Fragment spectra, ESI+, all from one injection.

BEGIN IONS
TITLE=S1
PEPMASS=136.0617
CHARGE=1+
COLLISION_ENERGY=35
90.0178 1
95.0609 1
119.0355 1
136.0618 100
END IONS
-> Composition C5H6N5+; not identified further. Eluted at 3.7 min.

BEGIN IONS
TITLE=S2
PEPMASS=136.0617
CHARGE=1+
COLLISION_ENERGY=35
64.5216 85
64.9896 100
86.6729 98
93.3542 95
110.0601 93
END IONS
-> Best ion formula, uncertain: C5H6N5+. A better scan would help confirm this. Much of the strong signal is not assigned to this ion. Eluted at 3.7 min.

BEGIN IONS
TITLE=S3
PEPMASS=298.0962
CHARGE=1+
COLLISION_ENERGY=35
55.9061 4
61.0115 4 C2H5S+
85.0508 5
136.0618 100 C5H6N5+
152.0565 92 C5H6N5O+
166.0722 50 C6H8N5O+
205.7612 5
213.1089 6
268.0181 5
END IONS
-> [M+H]+ of C11H15N5O3S; best candidate, uncertain: 5'-methylthioadenosine, CSCC1OC(n2cnc3c(N)ncnc32)C(O)C1O. A better scan would help confirm this. Eluted at 3.7 min.
Possible structures for C11H15N5O3S [M+H]+ (probability): 5'-methylthioadenosine, CSCC1OC(n2cnc3c(N)ncnc32)C(O)C1O: 0.63; not listed: 0.37

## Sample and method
Species: Mus musculus
MS platform: Thermo Q Exactive Orbitrap
Time: embryonic day 18
Health: normal pregnancy (euglycemic)
Treatment: 13C-glucose infusion of dam for 3 hours
Material: fetal brain
Genotype: wild type dam
Project: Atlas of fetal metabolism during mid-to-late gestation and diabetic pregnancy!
